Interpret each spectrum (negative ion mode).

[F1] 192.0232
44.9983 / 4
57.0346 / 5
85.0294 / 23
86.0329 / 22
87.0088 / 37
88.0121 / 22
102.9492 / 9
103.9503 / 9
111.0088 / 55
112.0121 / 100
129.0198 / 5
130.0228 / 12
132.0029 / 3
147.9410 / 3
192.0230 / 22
Composition C6H7O7-; not identified further. What was isolated is the M+1 isotope of that ion. It comes off at 1.4 min. CE 30.

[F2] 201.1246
59.0139 / 3 C2H3O2-
68.9602 / 3
82.0658 / 4 C5H8N-
86.0248 / 9 C3H4NO2-
88.0404 / 69 C3H6NO2-
89.0244 / 7 C3H5O3-
114.0562 / 4 C5H8NO2- (C4H9NO lost)
129.1032 / 4 C6H13N2O- (C3H4O2 lost)
130.0873 / 8 C6H12NO2- (C3H5NO lost)
140.1082 / 4 C8H14NO- (CH3NO2 lost)
144.9430 / 5
157.1350 / 29 C8H17N2O- (CO2 lost)
201.1249 / 100 precursor
[M-H]- of C9H18N2O3; probably Ala-Leu, CC(C)CC(NC(=O)C(C)N)C(=O)O or a near isomer. It comes off at 1.4 min. CE 30.
Candidates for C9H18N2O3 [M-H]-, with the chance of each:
Ala-Leu, CC(C)CC(NC(=O)C(C)N)C(=O)O: 76%
Ala-Ile, CCC(C)C(NC(=O)C(C)N)C(=O)O: 3%
other: 21%

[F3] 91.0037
43.0189 / 7
44.9982 / 100 CHO2- (CH2O2 lost)
45.0231 / 6
Composition C2H3O4-; not identified further. A better scan would help confirm this. It comes off at 1.4 min. CE 30.

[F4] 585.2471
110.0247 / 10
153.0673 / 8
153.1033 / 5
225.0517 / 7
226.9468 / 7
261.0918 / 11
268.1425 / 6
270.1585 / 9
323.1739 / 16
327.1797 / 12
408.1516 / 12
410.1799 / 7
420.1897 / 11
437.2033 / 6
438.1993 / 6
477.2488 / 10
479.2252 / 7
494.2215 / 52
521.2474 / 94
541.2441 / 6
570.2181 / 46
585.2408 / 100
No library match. No formula scored well. By mass alone: 153.1033 C8H13N2O-, 153.0673 C7H9N2O2-, 110.0247 C5H4NO2-. It comes off at 1.5 min. CE 30.

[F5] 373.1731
88.0404 / 5 C3H6NO2-
115.0041 / 9 C4H3O4-
127.0515 / 14 C5H7N2O2-
128.0357 / 43 C5H6NO3-
130.0877 / 11 C6H12NO2-
141.0351 / 5
145.0621 / 62 C5H9N2O3-
146.0460 / 18 C5H8NO4-
166.0875 / 12 C9H12NO2-
226.1189 / 12 C10H16N3O3-
240.1371 / 9
244.1307 / 9 C10H18N3O4-
257.1628 / 22 C11H21N4O3-
257.1961 / 9
258.1474 / 17
294.1484 / 5
320.1276 / 6
326.1847 / 9
338.1361 / 100 C15H20N3O6- (H2O + NH3 lost)
343.2094 / 17
355.1621 / 16 C15H23N4O6- (H2O lost)
373.1730 / 24 precursor
[M-H]- of C15H26N4O7; a weak lead is Asp-Leu-Gln, CC(C)CC(NC(=O)C(N)CC(=O)O)C(=O)NC(CCC(N)=O)C(=O)O or something close to it. Likely class: Polypeptides. It comes off at 1.5 min. CE 30.
Candidates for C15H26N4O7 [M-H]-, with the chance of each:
Asp-Ile-Gln, CCC(C)C(NC(=O)C(N)CC(=O)O)C(=O)NC(CCC(N)=O)C(=O)O: 19%
Asp-Leu-Gln, CC(C)CC(NC(=O)C(N)CC(=O)O)C(=O)NC(CCC(N)=O)C(=O)O: 12%
other: 69%

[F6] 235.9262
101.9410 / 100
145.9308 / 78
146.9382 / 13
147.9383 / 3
Likely inorganic or metal-containing ion. It comes off at 1.5 min. CE 30.

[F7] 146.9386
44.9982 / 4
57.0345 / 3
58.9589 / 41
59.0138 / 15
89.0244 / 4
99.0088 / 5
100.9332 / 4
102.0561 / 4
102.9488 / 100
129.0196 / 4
Likely iron adduct ion: FeC2H3O4-. It comes off at 1.5 min. CE 30.

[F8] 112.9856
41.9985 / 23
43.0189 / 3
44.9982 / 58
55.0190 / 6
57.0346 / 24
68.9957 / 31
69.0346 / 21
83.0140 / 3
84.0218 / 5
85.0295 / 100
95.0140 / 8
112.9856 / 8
Composition C2F3O2-; not identified further. Some main peaks are unassigned, so the spectrum may be mixed. The spectrum may be mixed. It comes off at 1.5 min. CE 30.

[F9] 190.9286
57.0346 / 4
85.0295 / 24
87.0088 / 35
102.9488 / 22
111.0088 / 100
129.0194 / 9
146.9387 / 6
Likely inorganic or metal-containing ion. The spectrum may be mixed. It comes off at 1.5 min. CE 30.

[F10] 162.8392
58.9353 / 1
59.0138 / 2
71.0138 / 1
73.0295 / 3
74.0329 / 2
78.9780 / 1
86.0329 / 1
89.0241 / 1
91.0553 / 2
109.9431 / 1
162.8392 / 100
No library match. No formula scored well. It comes off at 1.5 min. CE 30.

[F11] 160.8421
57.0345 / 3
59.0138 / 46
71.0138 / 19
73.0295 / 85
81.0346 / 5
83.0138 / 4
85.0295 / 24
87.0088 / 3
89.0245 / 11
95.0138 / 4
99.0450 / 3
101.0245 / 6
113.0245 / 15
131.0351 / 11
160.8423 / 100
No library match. No formula scored well. The spectrum may be mixed. It comes off at 1.5 min. CE 30.

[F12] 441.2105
88.0406 / 7 C3H6NO2-
96.0093 / 3 C4H2NO2-
114.0195 / 5 C4H4NO3-
144.0787 / 7 C5H10N3O2-
163.8153 / 4
185.0929 / 25 C8H13N2O3-
200.2003 / 4
241.1310 / 5 C10H17N4O3-
242.1149 / 7 C10H16N3O4-
269.1641 / 5
313.1523 / 8 C13H21N4O5-
326.1840 / 9 C14H24N5O4-
373.4094 / 4
441.2112 / 100 precursor
C18H29N6O7-; most likely C18H30N6O7 as [M-H]-. No structure assigned. Likely class: Polypeptides. A better scan would help confirm this. It comes off at 1.5 min. CE 30.

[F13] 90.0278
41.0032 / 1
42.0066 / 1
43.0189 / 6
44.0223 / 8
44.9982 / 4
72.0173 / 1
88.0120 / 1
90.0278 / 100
Composition C3H5O3-; not identified further. What was isolated is the M+1 isotope of that ion. It comes off at 1.5 min. CE 30.

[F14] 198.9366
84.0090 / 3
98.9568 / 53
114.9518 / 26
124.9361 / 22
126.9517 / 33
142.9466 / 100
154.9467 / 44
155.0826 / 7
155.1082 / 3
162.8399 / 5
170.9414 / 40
Likely inorganic or metal-containing ion. It comes off at 1.5 min. CE 30.

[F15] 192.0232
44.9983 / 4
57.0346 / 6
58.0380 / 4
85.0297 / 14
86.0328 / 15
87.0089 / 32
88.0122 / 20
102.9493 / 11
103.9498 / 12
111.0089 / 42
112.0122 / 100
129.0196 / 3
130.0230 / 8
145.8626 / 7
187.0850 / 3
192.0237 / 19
Composition C6H7O7-; not identified further. What was isolated is the M+1 isotope of that ion. It comes off at 1.5 min. CE 30.

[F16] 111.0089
41.9985 / 37
55.0191 / 9 C3H3O- (C2O2 lost)
67.0190 / 33 C4H3O- (CO2 lost)
83.0140 / 16 C4H3O2- (CO lost)
111.0090 / 100 precursor
C5H3O3-; most likely C5H4O3 as [M-H]-. No structure assigned. It comes off at 1.5 min. CE 30.
Candidates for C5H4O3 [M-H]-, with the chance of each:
5-hydroxyfuran-2-carbaldehyde, O=Cc1ccc(O)o1: 12%
5-hydroxypyran-2-one, O=c1ccc(O)co1: 4%
3-hydroxy-2H-pyran-2-one, O=c1occcc1O: 4%
other: 80%

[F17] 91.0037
43.0188 / 5
44.9982 / 100 CHO2- (CH2O2 lost)
45.0232 / 4
72.9931 / 3
Composition C2H3O4-; not identified further. A better scan would help confirm this. It comes off at 1.5 min. CE 30.

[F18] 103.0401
43.9357 / 2
44.9981 / 6 CHO2- (C3H6O lost)
56.9432 / 3
57.0345 / 36 C3H5O- (CH2O2 lost)
58.9589 / 22
59.0138 / 28 C2H3O2- (C2H4O lost)
73.0293 / 2 C3H5O2- (CH2O lost)
74.0247 / 5
85.0295 / 2 C4H5O2- (H2O lost)
101.0236 / 2
103.0401 / 100 precursor
Composition C4H7O3-; not identified further. A better scan would help confirm this. It comes off at 1.5 min. CE 30.

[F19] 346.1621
74.0247 / 28 C2H4NO2-
78.9592 / 78
96.9696 / 22
104.0353 / 95 C3H6NO3-
107.9398 / 24
128.0352 / 27 C5H6NO3-
154.0157 / 25
180.1035 / 87 C10H14NO2-
187.1098 / 24 C8H15N2O3-
211.0015 / 100
223.1093 / 31 C11H15N2O3-
241.1182 / 40
254.1513 / 48 C12H20N3O3- (C2H4O4 lost)
259.1286 / 34
266.1510 / 68 C13H20N3O3- (CH4O4 lost)
283.9548 / 20
284.1616 / 34 C13H22N3O4- (CH2O3 lost)
298.1413 / 88 C13H20N3O5- (CH4O2 lost)
311.1054 / 25
316.1522 / 60 C13H22N3O6- (CH2O lost)
346.1611 / 89 precursor
C14H24N3O7-; most likely C14H25N3O7 as [M-H]-. No structure assigned. Likely class: Polypeptides. A better scan would help confirm this. It comes off at 1.5 min. CE 30.

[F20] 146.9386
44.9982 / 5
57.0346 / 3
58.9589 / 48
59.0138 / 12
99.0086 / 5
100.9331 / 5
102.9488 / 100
Likely iron adduct ion: FeC2H3O4-. It comes off at 1.5 min. CE 30.

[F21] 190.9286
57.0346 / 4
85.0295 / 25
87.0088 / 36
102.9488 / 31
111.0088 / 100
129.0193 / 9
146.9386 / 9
Likely inorganic or metal-containing ion. The spectrum may be mixed. It comes off at 1.5 min. CE 30.

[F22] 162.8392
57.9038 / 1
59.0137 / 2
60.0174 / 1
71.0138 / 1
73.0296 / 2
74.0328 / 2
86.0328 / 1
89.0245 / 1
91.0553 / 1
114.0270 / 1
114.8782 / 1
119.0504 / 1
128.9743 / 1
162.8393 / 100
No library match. No formula scored well. It comes off at 1.5 min. CE 30.

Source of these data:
Sample origin: Lacticaseibacillus casei
Mass spectrometer: Thermo Orbitrap Exploris 120
Preparation in this study: Cells grown overnight in MRS, treated with 1.5 mM H2O2 for 2 h at 37 C, washed, pelleted. UPLC (HSS T3 reversed phase) with Orbitrap Exploris 120, positive and negative modes, DDA.
Medium: MRS
Treatment: hydrogen peroxide oxidative stress
Genotype: wild type
Method: negative ion mode, reversed phase
Dose: 1.5 mM
Material: bacterial cells
Time: 2 hours
Title: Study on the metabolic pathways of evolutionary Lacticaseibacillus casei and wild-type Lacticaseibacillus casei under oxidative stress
